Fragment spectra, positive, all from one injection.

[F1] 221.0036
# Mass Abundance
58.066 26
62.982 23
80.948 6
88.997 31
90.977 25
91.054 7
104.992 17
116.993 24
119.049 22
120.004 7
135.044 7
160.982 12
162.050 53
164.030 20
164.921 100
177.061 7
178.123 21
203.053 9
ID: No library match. No confident formula. Mass differences fit C2H4O2 to 160.982. Retention time: 0.3 min.

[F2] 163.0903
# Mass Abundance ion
58.066 14 C3H8N+
60.081 49 C3H10N+
61.011 16 C2H5S+
73.011 16 C3H5S+ (C3H10N2O lost)
81.034 16 C5H5O+ (CH10N2S lost)
84.960 27
85.029 20
87.026 33 C4H7S+ (C2H8N2O lost)
98.060 20 C5H8NO+ (CH7NS lost)
101.042 30 C5H9S+ (CH6N2O lost)
103.039 66
120.045 19
123.044 20
129.037 18
140.030 17
145.032 15
146.064 100 C6H12NOS+ (NH3 lost)
147.048 21
ID: C6H15N2OS+; most likely C6H14N2OS as [M+H]+. No structure assigned. Retention time: 0.5 min.
Possible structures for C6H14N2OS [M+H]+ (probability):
0.14 2-(2-amino-2-methylpropyl)sulfanylacetamide, CC(C)(N)CSCC(N)=O
0.07 2-(1-oxo-1,4-thiazinan-4-yl)ethanamine, NCCN1CCS(=O)CC1
0.79 none of these

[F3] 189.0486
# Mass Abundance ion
62.982 11
71.049 10
72.081 6
88.953 17
105.963 12
111.081 7
127.112 10
130.065 12 C9H8N+ (CHNS lost)
149.030 19 C8H7NS+•
153.092 8
155.061 25 C10H7N2+ (H2S lost)
156.068 54 C10H8N2+•
157.072 7
162.037 100 C9H8NS+ (HCN lost)
163.041 14
172.097 11
189.048 42 C10H9N2S+ (precursor)
ID: Tentative composition C10H9N2S+. This spectrum alone may not be enough to confirm it. Retention time: 2.9 min.

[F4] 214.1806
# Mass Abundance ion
55.055 7 C4H7+
61.040 9
69.070 18 C5H9+
73.040 100
81.070 20 C6H9+
83.086 31 C6H11+
95.086 39 C7H11+
97.065 10 C6H9O+
97.101 19 C7H13+
100.112 12 C6H14N+
109.101 10 C8H13+
111.081 10 C7H11O+
121.102 17 C9H13+ (C3H11NO2 lost)
132.903 9
137.097 8 C9H13O+ (C3H11NO lost)
151.148 9 C11H19+ (CH5NO2 lost)
163.148 8
181.159 9
ID: Tentative composition C12H24NO2+. Retention time: 3.6 min.

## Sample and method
Organism: Homo sapiens
Mass spectrometer: Q Exactive
Sample metadata: material: serum
Title: U19 T1000 Serum Untargeted Metabolomics
MassIVE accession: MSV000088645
